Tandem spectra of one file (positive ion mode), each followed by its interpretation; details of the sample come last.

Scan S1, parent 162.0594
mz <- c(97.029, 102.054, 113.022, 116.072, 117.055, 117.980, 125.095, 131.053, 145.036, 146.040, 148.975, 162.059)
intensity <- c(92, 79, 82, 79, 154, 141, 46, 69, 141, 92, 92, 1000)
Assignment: Ion formula C6H12NO2S+; adduct and structure open. A better scan would help confirm this. RT = 0.5 min

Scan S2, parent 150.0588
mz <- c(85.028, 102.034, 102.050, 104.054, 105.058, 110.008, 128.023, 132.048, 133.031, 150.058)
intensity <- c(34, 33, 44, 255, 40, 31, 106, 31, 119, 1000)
ann <- c("C4H5O2+ (loss of CH7NS)", NA, NA, "C4H10NS+ (loss of CH2O2)", NA, NA, NA, "C5H10NOS+ (loss of H2O)", "C5H9O2S+ (loss of NH3)", "C5H12NO2S+ precursor")
Assignment: Likely Methionine, CSCCC(N)C(=O)O (C5H11NO2S, [M+H]+). RT = 0.4 min.
Chance of each structure for C5H11NO2S [M+H]+: Methionine, CSCCC(N)C(=O)O 0.86; not listed 0.14

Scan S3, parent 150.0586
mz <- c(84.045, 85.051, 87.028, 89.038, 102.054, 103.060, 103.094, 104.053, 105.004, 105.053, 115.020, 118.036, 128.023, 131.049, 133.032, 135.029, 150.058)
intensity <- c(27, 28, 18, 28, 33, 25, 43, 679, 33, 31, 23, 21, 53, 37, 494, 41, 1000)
ann <- c(NA, NA, NA, NA, "C4H8NO2+ (loss of CH4S)", NA, NA, "C4H10NS+ (loss of CH2O2)", NA, NA, NA, NA, NA, NA, "C5H9O2S+ (loss of NH3)", NA, "C5H12NO2S+ precursor")
Assignment: Likely Methionine, CSCCC(N)C(=O)O (C5H11NO2S, [M+H]+). RT = 0.3 min.
Chance of each structure for C5H11NO2S [M+H]+: Methionine, CSCCC(N)C(=O)O 0.89; not listed 0.11

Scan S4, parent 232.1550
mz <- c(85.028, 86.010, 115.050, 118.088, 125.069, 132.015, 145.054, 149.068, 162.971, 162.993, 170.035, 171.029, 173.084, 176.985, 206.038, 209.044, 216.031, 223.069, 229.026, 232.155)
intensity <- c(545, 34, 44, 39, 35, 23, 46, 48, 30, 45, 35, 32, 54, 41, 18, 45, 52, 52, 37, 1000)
ann <- c("C4H5O2+", NA, NA, NA, NA, NA, NA, NA, NA, NA, NA, NA, NA, NA, NA, NA, NA, NA, NA, "C11H22NO4+ precursor")
Assignment: Ion formula probably C11H22NO4+. RT = 0.7 min

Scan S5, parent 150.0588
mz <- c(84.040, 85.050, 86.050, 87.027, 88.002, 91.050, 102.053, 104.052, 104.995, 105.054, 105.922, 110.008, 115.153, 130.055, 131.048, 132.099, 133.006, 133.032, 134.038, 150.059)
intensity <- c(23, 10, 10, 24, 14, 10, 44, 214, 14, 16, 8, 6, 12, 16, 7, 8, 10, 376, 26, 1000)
ann <- c(NA, NA, NA, "C4H7S+ (loss of CH5NO2)", NA, NA, NA, "C4H10NS+ (loss of CH2O2)", NA, NA, NA, NA, NA, NA, NA, NA, NA, "C5H9O2S+ (loss of NH3)", NA, "C5H12NO2S+ precursor")
Assignment: Likely Methionine, CSCCC(N)C(=O)O (C5H11NO2S, [M+H]+). Class: Carboxylic acids and derivatives. A better scan would help confirm this. RT = 0.3 min.
Chance of each structure for C5H11NO2S [M+H]+: Methionine, CSCCC(N)C(=O)O 0.85; not listed 0.15

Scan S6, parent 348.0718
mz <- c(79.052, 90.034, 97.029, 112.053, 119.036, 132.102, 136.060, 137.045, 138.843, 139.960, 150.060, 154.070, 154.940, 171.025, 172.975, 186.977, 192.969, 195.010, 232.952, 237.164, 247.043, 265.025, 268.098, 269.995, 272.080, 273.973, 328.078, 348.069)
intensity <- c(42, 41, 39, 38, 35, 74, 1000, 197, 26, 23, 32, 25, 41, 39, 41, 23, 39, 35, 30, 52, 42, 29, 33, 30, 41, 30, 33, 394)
ann <- c(NA, "C6H4N+", NA, NA, NA, NA, NA, NA, NA, NA, NA, NA, NA, NA, "C4H2N2O4P+", NA, NA, NA, NA, NA, NA, NA, NA, NA, NA, NA, NA, "C10H15N5O7P+ precursor")
Assignment: Tentatively adenosine 5'-monophosphate, Nc1ncnc2c1ncn2C1OC(COP(=O)(O)O)C(O)C1O (C10H14N5O7P, [M+H]+). RT = 0.4 min.
Chance of each structure for C10H14N5O7P [M+H]+: adenosine 5'-monophosphate, Nc1ncnc2c1ncn2C1OC(COP(=O)(O)O)C(O)C1O 0.62; 2'-Adenylic acid, Nc1ncnc2c1ncn2C1OC(CO)C(O)C1OP(=O)(O)O 0.10; N=C1N=CN=C2N(C3OC(CO)C(O)C3O)C=NC12P(=O)(O)O 0.09; 3'-AMP, Nc1ncnc2c1ncn2C1OC(CO)C(OP(=O)(O)O)C1O 0.06; 7-(5-O-phosphono-ribofuranosyl)-7H-purin-2-amine, N=c1nc2ncn(C3OC(COP(=O)(O)O)C(O)C3O)c2c[nH]1 0.04; not listed 0.09

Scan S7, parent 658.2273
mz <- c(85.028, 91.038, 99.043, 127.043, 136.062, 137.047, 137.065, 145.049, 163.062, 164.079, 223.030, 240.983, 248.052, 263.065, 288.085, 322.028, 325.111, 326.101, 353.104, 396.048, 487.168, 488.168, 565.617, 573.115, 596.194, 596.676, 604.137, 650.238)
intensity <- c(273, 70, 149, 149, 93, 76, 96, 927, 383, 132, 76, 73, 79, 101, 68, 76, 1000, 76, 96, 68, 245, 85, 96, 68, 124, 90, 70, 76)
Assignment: Small ions: 91.038 C3H7O3+, 85.028 C4H5O2+. RT = 0.6 min

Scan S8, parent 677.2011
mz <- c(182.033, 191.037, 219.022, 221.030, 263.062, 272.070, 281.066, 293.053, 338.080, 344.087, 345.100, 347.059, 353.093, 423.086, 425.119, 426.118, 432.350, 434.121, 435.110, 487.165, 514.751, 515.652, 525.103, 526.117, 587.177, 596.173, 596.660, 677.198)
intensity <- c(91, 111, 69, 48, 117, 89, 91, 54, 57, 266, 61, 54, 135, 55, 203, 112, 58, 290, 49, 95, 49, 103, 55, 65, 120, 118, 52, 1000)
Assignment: Losses from the precursor: C12H20O10 to 353.093. RT = 0.7 min

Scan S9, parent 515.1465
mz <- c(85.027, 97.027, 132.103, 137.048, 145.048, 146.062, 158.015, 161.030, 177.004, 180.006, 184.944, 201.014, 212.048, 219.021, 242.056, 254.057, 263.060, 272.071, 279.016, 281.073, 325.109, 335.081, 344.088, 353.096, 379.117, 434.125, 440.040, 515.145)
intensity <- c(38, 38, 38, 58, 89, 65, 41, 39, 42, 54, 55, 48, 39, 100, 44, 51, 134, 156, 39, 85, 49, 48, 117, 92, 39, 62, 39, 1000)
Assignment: Losses from the precursor: C6H10O5 to 353.096, C6H12O6 to 335.081. Small ions: 132.103 C6H14NO2+. RT = 0.5 min

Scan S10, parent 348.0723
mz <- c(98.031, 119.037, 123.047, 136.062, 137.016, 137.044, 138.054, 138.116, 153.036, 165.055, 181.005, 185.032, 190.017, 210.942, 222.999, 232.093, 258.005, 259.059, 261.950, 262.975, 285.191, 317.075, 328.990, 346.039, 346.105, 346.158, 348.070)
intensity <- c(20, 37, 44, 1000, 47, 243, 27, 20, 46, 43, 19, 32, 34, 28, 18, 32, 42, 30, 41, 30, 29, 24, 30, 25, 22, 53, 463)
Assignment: Tentatively adenosine 5'-monophosphate, Nc1ncnc2c1ncn2C1OC(COP(=O)(O)O)C(O)C1O or a related isomer (C10H14N5O7P, [M+H]+). RT = 0.5 min.
Chance of each structure for C10H14N5O7P [M+H]+: 2'-Adenylic acid, Nc1ncnc2c1ncn2C1OC(CO)C(O)C1OP(=O)(O)O 0.14; adenosine 5'-monophosphate, Nc1ncnc2c1ncn2C1OC(COP(=O)(O)O)C(O)C1O 0.05; 3'-AMP, Nc1ncnc2c1ncn2C1OC(CO)C(OP(=O)(O)O)C1O 0.04; not listed 0.77

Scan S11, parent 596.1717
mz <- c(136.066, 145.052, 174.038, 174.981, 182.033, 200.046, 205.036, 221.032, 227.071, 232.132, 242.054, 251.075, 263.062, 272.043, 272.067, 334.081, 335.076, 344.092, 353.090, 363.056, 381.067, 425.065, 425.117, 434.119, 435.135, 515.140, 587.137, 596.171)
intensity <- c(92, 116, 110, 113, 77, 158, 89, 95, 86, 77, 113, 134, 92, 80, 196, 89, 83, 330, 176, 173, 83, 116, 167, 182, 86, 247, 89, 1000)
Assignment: Losses from the precursor: C6H10O5 to 434.119, C12H20O10 to 272.067. RT = 0.6 min

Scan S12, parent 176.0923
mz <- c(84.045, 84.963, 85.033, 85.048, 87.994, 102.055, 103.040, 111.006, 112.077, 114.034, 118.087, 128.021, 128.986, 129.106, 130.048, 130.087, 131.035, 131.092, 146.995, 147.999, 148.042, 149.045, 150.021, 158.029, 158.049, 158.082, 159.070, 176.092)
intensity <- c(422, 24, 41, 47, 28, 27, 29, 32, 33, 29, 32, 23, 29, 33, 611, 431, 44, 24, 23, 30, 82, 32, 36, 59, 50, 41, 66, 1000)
ann <- c("C4H6NO+ (loss of C3H8O3)", NA, NA, NA, NA, "C4H8NO2+ (loss of C3H6O2)", "C4H7O3+ (loss of C3H7NO)", NA, NA, NA, "C5H12NO2+ (loss of C2H2O2)", NA, NA, NA, NA, "C6H12NO2+ (loss of CH2O2)", "C5H7O4+ (loss of C2H7N)", NA, NA, NA, NA, NA, NA, NA, NA, "C7H12NO3+ (loss of H2O)", NA, "C7H14NO4+ precursor")
Assignment: Ion formula C7H14NO4+; adduct and structure open. Class: Carboxylic acids and derivatives. A better scan would help confirm this. RT = 0.4 min

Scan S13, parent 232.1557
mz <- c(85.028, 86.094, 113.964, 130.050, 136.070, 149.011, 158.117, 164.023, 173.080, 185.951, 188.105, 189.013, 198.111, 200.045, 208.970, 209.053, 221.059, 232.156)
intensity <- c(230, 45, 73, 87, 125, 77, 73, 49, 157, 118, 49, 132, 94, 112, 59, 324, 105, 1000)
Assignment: Ion formula probably C11H22NO4+. A better scan would help confirm this. RT = 0.5 min

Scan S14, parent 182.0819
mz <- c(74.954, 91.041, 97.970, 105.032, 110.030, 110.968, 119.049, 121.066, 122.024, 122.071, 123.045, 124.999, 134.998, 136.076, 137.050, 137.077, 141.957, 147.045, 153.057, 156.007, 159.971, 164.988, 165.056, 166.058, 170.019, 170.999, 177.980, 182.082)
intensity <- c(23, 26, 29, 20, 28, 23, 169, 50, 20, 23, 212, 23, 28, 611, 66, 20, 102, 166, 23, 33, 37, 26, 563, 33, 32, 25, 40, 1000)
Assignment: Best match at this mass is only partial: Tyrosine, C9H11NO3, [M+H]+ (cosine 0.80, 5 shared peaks). Ranked ion formulas (unconfirmed): C9H12NO3+ (52% of fragment height). The first would be C9H11NO3 as [M+H]+. If C9H12NO3+: fragment formulas: 165.056 C9H9O3+, 147.045 C9H7O2+, 136.076 C8H10NO+, 123.045 C7H7O2+, 119.049 C8H7O+. Losses from the precursor: NH3 to 165.056, H2O + NH3 to 147.045, CH2O2 to 136.076. RT = 0.4 min

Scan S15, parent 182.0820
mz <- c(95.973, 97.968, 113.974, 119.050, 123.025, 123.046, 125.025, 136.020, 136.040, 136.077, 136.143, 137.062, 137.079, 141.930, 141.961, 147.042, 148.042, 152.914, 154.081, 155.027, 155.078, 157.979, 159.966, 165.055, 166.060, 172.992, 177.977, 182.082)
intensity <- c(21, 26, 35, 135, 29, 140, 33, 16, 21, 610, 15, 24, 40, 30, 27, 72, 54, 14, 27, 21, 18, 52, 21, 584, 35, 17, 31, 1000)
ann <- c(NA, NA, NA, "C8H7O+ (loss of CH5NO2)", NA, NA, "C6H5O3+ (loss of C3H7N)", NA, NA, "C8H10NO+ tyrosine immonium", NA, NA, NA, NA, NA, NA, NA, NA, NA, NA, NA, NA, NA, "C9H9O3+ (loss of NH3)", NA, NA, NA, "C9H12NO3+ precursor")
Assignment: Tyrosine, NC(Cc1ccc(O)cc1)C(=O)O; C9H11NO3, [M+H]+. No standard was run. A better scan would help confirm this. RT = 0.5 min.
Chance of each structure for C9H11NO3 [M+H]+: Tyrosine, NC(Cc1ccc(O)cc1)C(=O)O 0.91; not listed 0.09

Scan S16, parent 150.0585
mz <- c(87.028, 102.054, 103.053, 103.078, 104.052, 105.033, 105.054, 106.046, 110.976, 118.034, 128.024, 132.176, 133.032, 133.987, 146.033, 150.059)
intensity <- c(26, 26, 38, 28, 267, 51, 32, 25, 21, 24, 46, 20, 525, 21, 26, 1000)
ann <- c(NA, "C4H8NO2+ (loss of CH4S)", NA, NA, "C4H10NS+ (loss of CH2O2)", NA, NA, NA, NA, NA, NA, NA, "C5H9O2S+ (loss of NH3)", NA, NA, "C5H12NO2S+ precursor")
Assignment: Likely Methionine, CSCCC(N)C(=O)O (C5H11NO2S, [M+H]+). A better scan would help confirm this. RT = 0.4 min.
Chance of each structure for C5H11NO2S [M+H]+: Methionine, CSCCC(N)C(=O)O 0.85; not listed 0.15

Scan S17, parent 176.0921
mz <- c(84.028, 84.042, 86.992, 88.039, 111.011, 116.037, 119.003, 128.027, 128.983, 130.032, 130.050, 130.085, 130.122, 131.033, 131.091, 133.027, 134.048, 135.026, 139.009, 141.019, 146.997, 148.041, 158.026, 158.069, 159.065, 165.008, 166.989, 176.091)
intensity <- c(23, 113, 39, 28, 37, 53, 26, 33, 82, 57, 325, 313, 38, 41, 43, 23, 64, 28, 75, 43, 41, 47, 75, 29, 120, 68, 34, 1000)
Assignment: Likely formula C7H13NO4 ([M+H]+, ion C7H14NO4+). RT = 0.4 min

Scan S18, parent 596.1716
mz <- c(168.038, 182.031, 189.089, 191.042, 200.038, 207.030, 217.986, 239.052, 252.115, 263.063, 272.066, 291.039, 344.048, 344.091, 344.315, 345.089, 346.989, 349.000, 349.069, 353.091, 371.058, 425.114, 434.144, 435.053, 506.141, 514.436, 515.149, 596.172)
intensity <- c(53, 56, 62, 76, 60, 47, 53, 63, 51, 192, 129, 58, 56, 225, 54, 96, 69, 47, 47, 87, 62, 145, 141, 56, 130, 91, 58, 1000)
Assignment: Ranked ion formulas (unconfirmed): C25H30N3O14+ (95% of fragment height). Losses from the precursor: C12H20O10 to 272.066. RT = 0.6 min

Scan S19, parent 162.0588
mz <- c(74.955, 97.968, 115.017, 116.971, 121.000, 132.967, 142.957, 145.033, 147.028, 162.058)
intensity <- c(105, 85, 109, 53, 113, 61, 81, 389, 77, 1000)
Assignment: Ion formula C6H12NO2S+; adduct and structure open. A better scan would help confirm this. RT = 0.6 min

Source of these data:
Species: Mus musculus
Mass spectrometer: Bruker impact HD (Q-TOF)
Material: fetal liver
Time: embryonic day 17.5
Dataset: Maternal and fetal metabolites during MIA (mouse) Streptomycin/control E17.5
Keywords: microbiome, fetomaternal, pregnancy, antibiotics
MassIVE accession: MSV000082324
